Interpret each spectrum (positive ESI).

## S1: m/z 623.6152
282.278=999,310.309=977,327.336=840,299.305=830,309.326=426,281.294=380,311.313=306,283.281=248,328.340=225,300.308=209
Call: Best ion formula, uncertain: C38H79N4O2+. This scan alone may not settle the call. (p = 0.72). RT = 60.3 min.
Peak formulas, by exact mass: 281.294 C18H37N2+; 282.278 C18H36NO+; 299.305 C18H39N2O+; 309.326 C20H41N2+; 310.309 C20H40NO+; 327.336 C20H43N2O+
Ranked candidates for C38H78N4O2 [M+H]+: CCCCCCCCCCCCCCCC(=O)NCCNCCNCCNC(=O)CCCCCCCCCCCCCCC: 27%; not listed: 73%

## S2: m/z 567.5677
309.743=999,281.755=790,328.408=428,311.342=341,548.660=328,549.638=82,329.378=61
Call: Likely inorganic or metal-containing ion. (p = 0.65). RT = 60.4 min

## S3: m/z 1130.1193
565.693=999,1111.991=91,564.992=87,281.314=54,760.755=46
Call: Best ion formula, uncertain: C72H145N4O4+. This ion alone may not settle the call. Some main peaks are unassigned, so the spectrum may be mixed. RT = 60.5 min

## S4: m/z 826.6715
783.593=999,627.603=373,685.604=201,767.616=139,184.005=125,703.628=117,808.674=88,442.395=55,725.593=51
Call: Best ion formula, uncertain: C48H92NO9+. Some main peaks are unassigned, so the spectrum may be mixed. RT = 60.5 min

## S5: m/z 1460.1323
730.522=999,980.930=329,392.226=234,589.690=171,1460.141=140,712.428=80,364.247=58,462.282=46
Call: Best ion formula, uncertain: C82H161N2O14P2+. This ion alone may not settle the call. Some main peaks are unassigned, so the spectrum may be mixed. RT = 60.6 min

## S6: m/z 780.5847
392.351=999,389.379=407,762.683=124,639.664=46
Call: Best ion formula, uncertain: C45H83NO7P+. This scan alone may not settle the call. (p = 0.70). RT = 60.7 min.
Peak formulas, by exact mass: 392.351 C25H46NO2+

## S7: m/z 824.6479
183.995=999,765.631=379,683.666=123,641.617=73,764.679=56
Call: Best ion formula, uncertain: C48H91NO7P+. RT = 60.8 min.
Peak formulas, by exact mass: 683.666 C47H87O2+

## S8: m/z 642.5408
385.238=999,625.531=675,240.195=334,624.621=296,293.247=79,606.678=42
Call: Best ion formula, uncertain: C41H72NO4+. Some main peaks are unassigned, so the spectrum may be mixed. RT = 60.8 min

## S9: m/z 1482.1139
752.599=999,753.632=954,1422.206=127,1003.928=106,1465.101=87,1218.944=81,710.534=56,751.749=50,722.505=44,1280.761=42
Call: Best ion formula, uncertain: C82H160N2NaO14P2+. This ion alone may not settle the call. Some main peaks are unassigned, so the spectrum may be mixed. RT = 60.8 min

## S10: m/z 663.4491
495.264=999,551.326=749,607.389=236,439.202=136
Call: Likely Tris(2,4-di-tert-butylphenyl)phosphate, CC(C)(C)c1ccc(OP(=O)(Oc2ccc(C(C)(C)C)cc2C(C)(C)C)Oc2ccc(C(C)(C)C)cc2C(C)(C)C)c(C(C)(C)C)c1 or a close isomer (C42H63O4P, [M+H]+). Likely class: Organic phosphoric acids and derivatives. (p = 0.75). RT = 60.9 min.
Peak formulas, by exact mass: 439.202 C26H32O4P+; 495.264 C30H40O4P+; 551.326 C34H48O4P+; 607.389 C38H56O4P+ (loss of C4H8)
Ranked candidates for C42H63O4P [M+H]+: Tris(2,4-di-tert-butylphenyl)phosphate, CC(C)(C)c1ccc(OP(=O)(Oc2ccc(C(C)(C)C)cc2C(C)(C)C)Oc2ccc(C(C)(C)C)cc2C(C)(C)C)c(C(C)(C)C)c1: 40%; tris(3,5-ditert-butylphenyl) phosphate, CC(C)(C)c1cc(OP(=O)(Oc2cc(C(C)(C)C)cc(C(C)(C)C)c2)Oc2cc(C(C)(C)C)cc(C(C)(C)C)c2)cc(C(C)(C)C)c1: 4%; not listed: 56%

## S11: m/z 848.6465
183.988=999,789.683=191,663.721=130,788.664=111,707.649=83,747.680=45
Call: The ion is C50H91NO7P+. This scan alone may not settle the call. RT = 61.0 min

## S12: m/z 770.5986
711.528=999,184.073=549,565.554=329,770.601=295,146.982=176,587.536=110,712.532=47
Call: Best ion formula, uncertain: C42H86NNaO7P+. Likely class: Glycerophospholipids. (p = 0.81). RT = 61.0 min.
Peak formulas, by exact mass: 146.982 C2H5NaO4P+; 565.554 C37H73O3+; 711.528 C39H77NaO7P+ (loss of C3H9N); 770.601 C42H86NNaO7P+ (precursor)

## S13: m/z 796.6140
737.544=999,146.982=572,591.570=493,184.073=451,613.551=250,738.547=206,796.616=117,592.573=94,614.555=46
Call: Best ion formula, uncertain: C44H88NNaO7P+. Likely class: Glycerophospholipids. (p = 0.80). RT = 61.1 min.
Peak formulas, by exact mass: 146.982 C2H5NaO4P+; 737.544 C41H79NaO7P+ (loss of C3H9N); 796.616 C44H88NNaO7P+ (precursor)

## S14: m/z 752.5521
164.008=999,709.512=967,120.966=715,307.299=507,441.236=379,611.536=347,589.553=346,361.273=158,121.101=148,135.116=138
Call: Best ion formula, uncertain: C41H80NNaO7P+. This ion alone may not settle the call. (p = 0.59). RT = 61.1 min.
Peak formulas, by exact mass: 121.101 C9H13+; 135.116 C10H15+; 164.008 C2H8NNaO4P+; 307.299 C21H39O+; 361.273 C23H37O3+; 441.236 C21H39NaO6P+; 611.536 C39H72NaO3+; 709.512 C39H75NaO7P+ (loss of C2H5N)

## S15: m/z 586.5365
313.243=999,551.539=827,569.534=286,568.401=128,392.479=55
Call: The ion is C35H72NO5+. This scan alone may not settle the call. Some main peaks are unassigned, so the spectrum may be mixed. RT = 61.1 min

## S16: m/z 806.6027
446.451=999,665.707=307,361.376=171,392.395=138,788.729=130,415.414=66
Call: The ion is C47H85NO7P+. This scan alone may not settle the call. RT = 61.1 min

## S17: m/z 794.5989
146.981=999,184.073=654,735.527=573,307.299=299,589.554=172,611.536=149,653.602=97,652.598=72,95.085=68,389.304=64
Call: A weak lead: PC O-36:2, C44H86NO7P, [M+Na]+. (p = 0.66). RT = 61.1 min.
Peak formulas, by exact mass: 95.085 C7H11+; 146.981 C2H5NaO4P+; 307.299 C21H39O+; 389.304 C25H41O3+; 652.598 C42H79NNaO2+; 735.527 C41H77NaO7P+ (loss of C3H9N)

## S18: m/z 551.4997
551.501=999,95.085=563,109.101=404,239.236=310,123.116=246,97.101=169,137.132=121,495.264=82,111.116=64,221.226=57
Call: The ion is C35H67O4+. Likely class: Glycerolipids. (p = 1.00). RT = 61.1 min.
Peak formulas, by exact mass: 95.085 C7H11+; 97.101 C7H13+; 109.101 C8H13+; 111.116 C8H15+; 123.116 C9H15+; 137.132 C10H17+; 221.226 C16H29+; 239.236 C16H31O+; 551.501 C35H67O4+ (precursor)

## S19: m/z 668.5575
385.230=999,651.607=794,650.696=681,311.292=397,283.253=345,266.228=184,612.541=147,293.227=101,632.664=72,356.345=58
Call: Best ion formula, uncertain: C43H74NO4+. This scan alone may not settle the call. RT = 61.2 min

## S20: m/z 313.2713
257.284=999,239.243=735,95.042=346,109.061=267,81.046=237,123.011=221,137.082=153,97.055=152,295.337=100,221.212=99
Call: Best ion formula, uncertain: C19H37O3+. Possibly formed in the source. Some main peaks are unassigned, so the spectrum may be mixed. RT = 61.3 min

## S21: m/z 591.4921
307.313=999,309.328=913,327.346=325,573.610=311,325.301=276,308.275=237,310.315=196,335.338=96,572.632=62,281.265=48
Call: The ion is C35H68NaO5+. This scan alone may not settle the call. RT = 61.3 min

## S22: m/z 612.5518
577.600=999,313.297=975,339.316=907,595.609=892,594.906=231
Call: Best ion formula, uncertain: C37H74NO5+. Some main peaks are unassigned, so the spectrum may be mixed. RT = 61.3 min

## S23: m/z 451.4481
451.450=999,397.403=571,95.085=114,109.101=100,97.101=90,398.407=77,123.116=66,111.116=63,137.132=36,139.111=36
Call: Ranked ion formulas (unconfirmed): C30H59O2+, score 0.88. Under C30H59O2+: fragments: 397.403 C26H53O2+, 139.111 C9H15O+, 137.132 C10H17+, 123.116 C9H15+, 111.116 C8H15+, 109.101 C8H13+, 97.101 C7H13+, 95.085 C7H11+. RT = 61.3 min

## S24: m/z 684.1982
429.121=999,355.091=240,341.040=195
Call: Likely siloxane background ion. This scan alone may not settle the call. (p = 0.93). RT = 61.3 min

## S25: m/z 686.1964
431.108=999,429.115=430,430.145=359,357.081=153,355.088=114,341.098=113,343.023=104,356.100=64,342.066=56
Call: Likely siloxane background ion. This scan alone may not settle the call. (p = 0.93). RT = 61.4 min

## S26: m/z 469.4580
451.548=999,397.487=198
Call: Best ion formula, uncertain: C30H61O3+. This scan alone may not settle the call. Some main peaks are unassigned, so the spectrum may be mixed. RT = 61.4 min

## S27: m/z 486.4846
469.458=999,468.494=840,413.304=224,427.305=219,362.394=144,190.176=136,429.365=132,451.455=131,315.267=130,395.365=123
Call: Best ion formula, uncertain: C30H64NO3+. RT = 61.4 min

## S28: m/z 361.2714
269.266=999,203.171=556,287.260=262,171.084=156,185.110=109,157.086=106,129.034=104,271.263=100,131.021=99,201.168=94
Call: Best ion formula, uncertain: C23H37O3+. Some main peaks are unassigned, so the spectrum may be mixed. RT = 61.4 min

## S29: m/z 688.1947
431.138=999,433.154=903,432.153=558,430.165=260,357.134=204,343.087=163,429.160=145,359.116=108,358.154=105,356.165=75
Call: Ranked ion formulas (unconfirmed): C34H35NNaO13+, score 0.10. RT = 61.4 min

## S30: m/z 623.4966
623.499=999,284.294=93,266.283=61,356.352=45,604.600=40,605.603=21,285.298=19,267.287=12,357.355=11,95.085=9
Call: Best ion formula, uncertain: C39H68NaO4+. This ion alone may not settle the call. RT = 61.4 min

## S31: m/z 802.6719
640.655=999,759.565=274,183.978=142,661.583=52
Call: The ion is C46H92NO9+. This scan alone may not settle the call. RT = 61.4 min

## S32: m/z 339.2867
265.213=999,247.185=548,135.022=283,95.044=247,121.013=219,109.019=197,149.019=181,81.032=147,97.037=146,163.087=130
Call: The ion is C21H39O3+. This scan alone may not settle the call. Some main peaks are unassigned, so the spectrum may be mixed. RT = 61.5 min

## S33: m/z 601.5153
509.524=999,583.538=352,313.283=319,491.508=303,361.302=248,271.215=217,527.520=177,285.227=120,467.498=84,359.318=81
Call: Best ion formula, uncertain: C39H69O4+. Some main peaks are unassigned, so the spectrum may be mixed. RT = 61.5 min

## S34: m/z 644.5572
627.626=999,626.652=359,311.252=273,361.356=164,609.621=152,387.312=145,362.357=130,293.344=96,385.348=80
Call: Best ion formula, uncertain: C41H74NO4+. This ion alone may not settle the call. RT = 61.6 min

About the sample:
Source: Homo sapiens
Acquired on: LTQ Orbitrap Velos
Sample metadata: method: lipidomics, positive mode; material: Calu-3 2B4 cells; time: 24 hours; treatment: MERS-CoV delta16 mutant infection
Title: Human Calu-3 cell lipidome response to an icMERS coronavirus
